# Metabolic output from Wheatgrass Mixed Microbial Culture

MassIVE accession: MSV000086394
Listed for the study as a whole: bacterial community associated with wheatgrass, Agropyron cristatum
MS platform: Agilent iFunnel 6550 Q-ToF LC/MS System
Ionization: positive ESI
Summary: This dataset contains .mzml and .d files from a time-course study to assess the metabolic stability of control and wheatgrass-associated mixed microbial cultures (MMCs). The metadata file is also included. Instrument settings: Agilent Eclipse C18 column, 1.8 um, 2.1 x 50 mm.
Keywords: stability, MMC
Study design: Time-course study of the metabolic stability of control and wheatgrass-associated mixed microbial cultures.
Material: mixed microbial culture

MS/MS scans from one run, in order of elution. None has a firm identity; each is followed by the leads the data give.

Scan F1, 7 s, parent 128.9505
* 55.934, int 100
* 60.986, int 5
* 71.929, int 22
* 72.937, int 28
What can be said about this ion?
Reads as inorganic or metal-containing ion. Estimated probability 0.80.

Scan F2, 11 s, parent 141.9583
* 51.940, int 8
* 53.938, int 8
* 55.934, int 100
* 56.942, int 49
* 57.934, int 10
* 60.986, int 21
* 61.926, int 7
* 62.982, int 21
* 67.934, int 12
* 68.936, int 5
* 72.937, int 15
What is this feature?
Reads as inorganic or metal-containing ion. Estimated probability 0.80.

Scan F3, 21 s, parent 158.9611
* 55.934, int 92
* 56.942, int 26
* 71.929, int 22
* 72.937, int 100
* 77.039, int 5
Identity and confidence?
Reads as inorganic or metal-containing ion. Estimated probability 0.80.

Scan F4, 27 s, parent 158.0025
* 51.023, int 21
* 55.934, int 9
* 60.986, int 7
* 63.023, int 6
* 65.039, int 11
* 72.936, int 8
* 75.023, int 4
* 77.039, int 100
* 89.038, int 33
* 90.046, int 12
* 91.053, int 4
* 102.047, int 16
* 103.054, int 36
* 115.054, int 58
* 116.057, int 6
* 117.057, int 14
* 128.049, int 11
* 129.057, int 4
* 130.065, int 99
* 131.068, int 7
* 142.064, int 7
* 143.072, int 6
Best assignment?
Reads as inorganic or metal-containing ion. A better scan would help confirm this. Estimated probability 0.78.

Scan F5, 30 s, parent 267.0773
* 54.032, int 11 <CH5NNa+>
* 55.015, int 8 <CH4NaO+>
* 55.934, int 25
* 56.941, int 18
* 56.965, int 18
* 69.070, int 13 <C5H9+>
* 79.054, int 11 <C6H7+>
* 79.952, int 8
* 82.040, int 10
* 82.956, int 8 <CNaOS+>
* 84.959, int 9
* 94.040, int 22
* 97.933, int 8
* 109.052, int 14 <C6H7NO+•>
* 109.969, int 8 <C4NOS+>
* 119.035, int 58
* 120.954, int 15
* 132.901, int 8
* 136.061, int 100
* 144.992, int 8 <C3H6NaO3S+>
* 155.000, int 9
* 192.871, int 12
What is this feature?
Best ion formula, uncertain: C10H16N2NaO3S+. Estimated probability 0.68.

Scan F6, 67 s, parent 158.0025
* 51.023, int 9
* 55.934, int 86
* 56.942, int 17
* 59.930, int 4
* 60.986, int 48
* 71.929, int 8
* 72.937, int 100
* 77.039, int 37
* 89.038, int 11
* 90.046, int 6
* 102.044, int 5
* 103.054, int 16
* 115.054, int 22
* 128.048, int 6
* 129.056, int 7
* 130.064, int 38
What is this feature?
Reads as inorganic or metal-containing ion. Estimated probability 0.80.

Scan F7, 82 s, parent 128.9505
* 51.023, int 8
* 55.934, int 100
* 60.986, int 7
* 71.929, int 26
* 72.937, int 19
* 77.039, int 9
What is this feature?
Reads as inorganic or metal-containing ion. Estimated probability 0.80.

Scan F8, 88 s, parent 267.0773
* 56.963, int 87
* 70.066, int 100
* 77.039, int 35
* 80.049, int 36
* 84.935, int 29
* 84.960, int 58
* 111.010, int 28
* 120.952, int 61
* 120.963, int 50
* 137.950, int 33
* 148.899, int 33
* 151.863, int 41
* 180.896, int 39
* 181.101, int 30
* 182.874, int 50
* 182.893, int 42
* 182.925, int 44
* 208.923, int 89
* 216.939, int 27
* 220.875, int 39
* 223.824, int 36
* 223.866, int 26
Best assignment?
Low-mass fragments fit 80.049 C5H6N+, 77.039 C6H5+, 70.066 C4H8N+. Possible markers: 70.066 (proline immonium). No formula scored well. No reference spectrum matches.

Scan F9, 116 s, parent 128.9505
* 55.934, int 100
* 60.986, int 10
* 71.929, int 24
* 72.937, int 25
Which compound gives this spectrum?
Reads as inorganic or metal-containing ion. Estimated probability 0.80.

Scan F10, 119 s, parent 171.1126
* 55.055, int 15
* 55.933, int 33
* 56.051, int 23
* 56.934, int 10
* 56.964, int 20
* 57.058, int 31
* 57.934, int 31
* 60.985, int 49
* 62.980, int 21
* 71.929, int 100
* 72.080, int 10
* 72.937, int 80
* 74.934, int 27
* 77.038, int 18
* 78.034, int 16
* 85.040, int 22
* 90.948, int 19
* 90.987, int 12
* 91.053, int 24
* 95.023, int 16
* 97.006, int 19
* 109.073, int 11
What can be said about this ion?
Best ion formula, uncertain: C8H15N2O2+. Much of the strong signal is not assigned to this ion.

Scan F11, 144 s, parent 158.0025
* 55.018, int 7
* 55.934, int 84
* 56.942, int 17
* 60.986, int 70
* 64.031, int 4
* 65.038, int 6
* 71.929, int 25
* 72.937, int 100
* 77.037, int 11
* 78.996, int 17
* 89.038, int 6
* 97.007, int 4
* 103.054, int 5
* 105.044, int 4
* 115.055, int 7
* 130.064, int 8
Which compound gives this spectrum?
Reads as inorganic or metal-containing ion. Estimated probability 0.80.

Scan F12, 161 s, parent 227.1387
* 55.018, int 5 <C3H3O+>
* 58.065, int 28 <C3H8N+>
* 68.049, int 100 <C4H6N+>
* 69.054, int 5
* 72.044, int 11 <C3H6NO+>
* 84.045, int 4 <C4H6NO+>
* 86.060, int 39 <C4H8NO+>
Annotation?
Tentatively cyclo(L-Leu-L-4-Hyp), CC(C)CC1NC(=O)C2CC(O)CN2C1=O or a related isomer (C11H18N2O3, [M+H]+). Likely class: Carboxylic acids and derivatives. Estimated probability 0.62.
Chance of each structure for C11H18N2O3 [M+H]+: cyclo(L-Leu-L-4-Hyp), CC(C)CC1NC(=O)C2CC(O)CN2C1=O, p=0.23 | CC(C)CC1NC(=O)C2C(O)CCN2C1=O, p=0.06 | CCC(C)C1NC(=O)C2CC(O)CN2C1=O, p=0.04 | CCC(C)C1NC(=O)C2C(O)CCN2C1=O, p=0.04 | something else, p=0.63

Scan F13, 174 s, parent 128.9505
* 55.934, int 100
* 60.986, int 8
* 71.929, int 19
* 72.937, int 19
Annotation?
Reads as inorganic or metal-containing ion. Estimated probability 0.80.

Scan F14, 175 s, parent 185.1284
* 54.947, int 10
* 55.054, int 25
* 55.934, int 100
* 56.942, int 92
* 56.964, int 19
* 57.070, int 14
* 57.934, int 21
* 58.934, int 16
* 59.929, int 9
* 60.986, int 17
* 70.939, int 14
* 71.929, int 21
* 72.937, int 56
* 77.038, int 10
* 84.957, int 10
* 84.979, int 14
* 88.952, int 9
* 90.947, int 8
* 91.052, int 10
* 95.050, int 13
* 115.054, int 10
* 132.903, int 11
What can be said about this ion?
Best ion formula, uncertain: C9H17N2O2+. Much of the strong signal is not assigned to this ion.

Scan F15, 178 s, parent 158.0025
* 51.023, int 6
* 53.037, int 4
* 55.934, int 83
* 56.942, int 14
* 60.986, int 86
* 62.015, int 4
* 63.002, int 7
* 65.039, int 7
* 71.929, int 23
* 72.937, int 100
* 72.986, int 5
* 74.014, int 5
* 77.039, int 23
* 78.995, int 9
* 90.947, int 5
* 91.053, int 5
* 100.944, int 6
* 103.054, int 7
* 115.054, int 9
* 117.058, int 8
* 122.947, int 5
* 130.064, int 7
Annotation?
Reads as inorganic or metal-containing ion. Estimated probability 0.80.

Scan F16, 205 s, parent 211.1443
* 70.065, int 100 <C4H8N+>
* 71.068, int 5
* 72.044, int 7 <C3H6NO+>
* 115.054, int 29 <C9H7+>
* 140.049, int 12
Which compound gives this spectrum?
Likely formula C11H18N2O2 ([M+H]+, ion C11H19N2O2+). Likely class: Carboxylic acids and derivatives. Estimated probability 0.71.
Chance of each structure for C11H18N2O2 [M+H]+: Cyclo(proline-leucine), CC(C)CC1NC(=O)C2CCCN2C1=O, p=0.26 | something else, p=0.74

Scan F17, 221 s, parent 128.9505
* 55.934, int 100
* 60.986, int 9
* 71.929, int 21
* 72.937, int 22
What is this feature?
Reads as inorganic or metal-containing ion. Estimated probability 0.80.

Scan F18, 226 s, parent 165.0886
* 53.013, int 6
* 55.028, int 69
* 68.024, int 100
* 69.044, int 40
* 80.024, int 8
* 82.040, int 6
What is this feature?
Ranked ion formulas (unconfirmed): C6H9N6+ (68% of fragment height). Top candidate: [M+H]+ of C6H8N6. Assuming C6H9N6+: fragment formulas: 82.040 C3H4N3+, 80.024 C3H2N3+, 69.044 C3H5N2+, 55.028 C2H3N2+, 53.013 C2HN2+. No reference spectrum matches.

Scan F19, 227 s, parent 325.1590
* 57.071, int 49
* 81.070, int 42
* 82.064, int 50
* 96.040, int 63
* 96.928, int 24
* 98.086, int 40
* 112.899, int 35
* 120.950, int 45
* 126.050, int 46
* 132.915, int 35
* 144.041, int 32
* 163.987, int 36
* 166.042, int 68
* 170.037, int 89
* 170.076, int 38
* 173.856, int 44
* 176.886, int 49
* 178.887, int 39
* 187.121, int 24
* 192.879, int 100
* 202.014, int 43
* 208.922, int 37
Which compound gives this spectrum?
Low-mass fragments fit 81.070 C6H9+. No formula scored well. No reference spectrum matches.

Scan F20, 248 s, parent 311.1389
* 65.039, int 4 <C5H5+>
* 77.039, int 28 <C6H5+>
* 79.054, int 8 <C6H7+>
* 85.040, int 18 <C3H5N2O+>
* 91.054, int 77 <C7H7+>
* 92.058, int 9
* 103.054, int 34 <C8H7+>
* 107.049, int 100 <C7H7O+>
* 108.053, int 9
* 113.035, int 9 <C4H5N2O2+>
* 114.042, int 26
* 118.065, int 6 <C8H8N+>
* 119.049, int 13 <C8H7O+>
* 120.080, int 40 <C8H10N+>
* 121.084, int 7
* 130.065, int 5 <C9H8N+>
* 136.076, int 7 <C8H10NO+>
* 146.059, int 5 <C9H8NO+>
Identity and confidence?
Tentatively cyclo(L-Tyr-Phe), O=C1NC(Cc2ccc(O)cc2)C(=O)NC1Cc1ccccc1 or a related isomer (C18H18N2O3, [M+H]+). Likely class: Carboxylic acids and derivatives. Estimated probability 0.51.
Chance of each structure for C18H18N2O3 [M+H]+: cyclo(L-Tyr-Phe), O=C1NC(Cc2ccc(O)cc2)C(=O)NC1Cc1ccccc1, p=0.33 | something else, p=0.67

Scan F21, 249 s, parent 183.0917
* 63.022, int 7 <C5H3+>
* 65.038, int 11 <C5H5+>
* 77.039, int 5 <C6H5+ phenyl>
* 89.039, int 21 <C7H5+>
* 114.046, int 8
* 115.054, int 100 <C9H7+>
* 116.057, int 14
* 127.054, int 4 <C10H7+>
* 128.059, int 5
* 140.049, int 13 <C10H6N+>
* 141.057, int 9
* 154.064, int 7 <C11H8N+>
* 181.075, int 6
Identity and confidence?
[M+H]+ of C12H10N2, probably Harman, Cc1nccc2c1[nH]c1ccccc12. Likely class: Harmala alkaloids. Estimated probability 0.80.
Chance of each structure for C12H10N2 [M+H]+: Harman, Cc1nccc2c1[nH]c1ccccc12, p=0.80 | something else, p=0.20

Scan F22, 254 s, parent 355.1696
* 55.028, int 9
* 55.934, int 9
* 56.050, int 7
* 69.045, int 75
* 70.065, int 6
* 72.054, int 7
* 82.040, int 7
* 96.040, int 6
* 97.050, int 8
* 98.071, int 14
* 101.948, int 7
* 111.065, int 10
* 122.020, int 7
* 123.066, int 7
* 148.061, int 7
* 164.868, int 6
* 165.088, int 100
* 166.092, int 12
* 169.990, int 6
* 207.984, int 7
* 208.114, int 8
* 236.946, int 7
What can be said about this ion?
Low-mass fragments fit 98.071 C4H8N3+, 82.040 C3H4N3+, 70.065 C4H8N+, 69.045 C3H5N2+. No formula scored well. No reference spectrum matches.
